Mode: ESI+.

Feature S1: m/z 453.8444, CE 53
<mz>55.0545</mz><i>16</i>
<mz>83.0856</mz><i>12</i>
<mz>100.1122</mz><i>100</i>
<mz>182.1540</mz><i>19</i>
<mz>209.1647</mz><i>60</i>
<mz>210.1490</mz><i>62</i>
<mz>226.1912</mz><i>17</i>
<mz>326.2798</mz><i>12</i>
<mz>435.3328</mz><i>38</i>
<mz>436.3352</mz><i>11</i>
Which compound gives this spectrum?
Small ions: 100.1122 C6H14N+, 83.0856 C6H11+, 55.0545 C4H7+. No formula scored well. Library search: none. The spectrum may be mixed. Retention time: 1064 s.

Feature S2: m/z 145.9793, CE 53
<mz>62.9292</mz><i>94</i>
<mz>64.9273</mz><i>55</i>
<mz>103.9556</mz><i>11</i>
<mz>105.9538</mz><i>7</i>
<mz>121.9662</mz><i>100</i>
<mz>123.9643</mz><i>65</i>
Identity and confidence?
Reads as inorganic or metal-containing ion. The spectrum may be mixed. Retention time: 1062 s.

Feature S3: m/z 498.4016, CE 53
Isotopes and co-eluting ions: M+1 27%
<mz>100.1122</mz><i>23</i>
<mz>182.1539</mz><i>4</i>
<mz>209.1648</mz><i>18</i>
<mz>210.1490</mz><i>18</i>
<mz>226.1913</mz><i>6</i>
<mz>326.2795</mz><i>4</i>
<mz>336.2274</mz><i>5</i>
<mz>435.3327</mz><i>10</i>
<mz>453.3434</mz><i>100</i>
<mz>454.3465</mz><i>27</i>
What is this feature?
Losses from the precursor: C2H7N to 453.3434. Small ions: 100.1122 C6H14N+. No formula scored well. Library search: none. Retention time: 1064 s.

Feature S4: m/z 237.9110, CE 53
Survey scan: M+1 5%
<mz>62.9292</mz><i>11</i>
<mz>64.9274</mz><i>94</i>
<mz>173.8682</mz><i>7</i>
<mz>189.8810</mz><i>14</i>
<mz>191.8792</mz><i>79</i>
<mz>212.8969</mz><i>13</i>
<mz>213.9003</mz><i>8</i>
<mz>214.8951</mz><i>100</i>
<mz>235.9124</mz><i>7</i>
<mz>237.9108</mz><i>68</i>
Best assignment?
Reads as inorganic or metal-containing ion. Retention time: 1063 s.

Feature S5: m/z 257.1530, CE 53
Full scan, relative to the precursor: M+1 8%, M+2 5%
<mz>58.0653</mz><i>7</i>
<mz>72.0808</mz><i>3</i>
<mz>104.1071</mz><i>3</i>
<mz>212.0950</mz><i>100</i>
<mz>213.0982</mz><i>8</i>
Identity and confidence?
Losses from the precursor: C2H7N to 212.0950. Small ions: 58.0653 C3H8N+. No formula scored well. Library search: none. Retention time: 1063 s.

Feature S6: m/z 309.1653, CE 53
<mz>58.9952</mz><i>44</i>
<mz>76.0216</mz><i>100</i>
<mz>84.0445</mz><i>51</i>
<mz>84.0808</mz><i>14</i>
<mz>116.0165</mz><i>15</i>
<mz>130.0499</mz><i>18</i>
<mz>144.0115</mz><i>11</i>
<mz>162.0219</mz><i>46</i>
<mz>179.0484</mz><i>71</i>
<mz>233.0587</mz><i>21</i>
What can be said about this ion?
Tentative composition C12H25N2O7+. This spectrum alone may not be enough to confirm it. Some main peaks are unassigned, so the spectrum may be mixed. The spectrum may be mixed. Retention time: 1063 s.

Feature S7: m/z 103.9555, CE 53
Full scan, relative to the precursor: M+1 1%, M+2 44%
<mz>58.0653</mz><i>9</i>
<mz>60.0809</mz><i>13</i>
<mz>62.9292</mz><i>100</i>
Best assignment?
No formula scored well. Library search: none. Retention time: 1066 s.

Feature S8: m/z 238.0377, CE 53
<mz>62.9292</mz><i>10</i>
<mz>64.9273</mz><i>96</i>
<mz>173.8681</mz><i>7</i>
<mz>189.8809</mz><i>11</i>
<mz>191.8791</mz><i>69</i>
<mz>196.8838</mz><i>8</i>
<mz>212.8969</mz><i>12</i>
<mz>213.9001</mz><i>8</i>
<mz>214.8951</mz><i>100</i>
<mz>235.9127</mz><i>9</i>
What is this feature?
Reads as inorganic or metal-containing ion. The spectrum may be mixed. Retention time: 1063 s.

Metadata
Mass spectrometer: Thermo Q Exactive Orbitrap
Run type: pooled QC
Method: MS/MS positive mode
This injection: material: Cultured cells; chromatography: HILIC; SeQuant ZIC-pHILIC (150 x 4.2 mm, 5 um)
Dataset: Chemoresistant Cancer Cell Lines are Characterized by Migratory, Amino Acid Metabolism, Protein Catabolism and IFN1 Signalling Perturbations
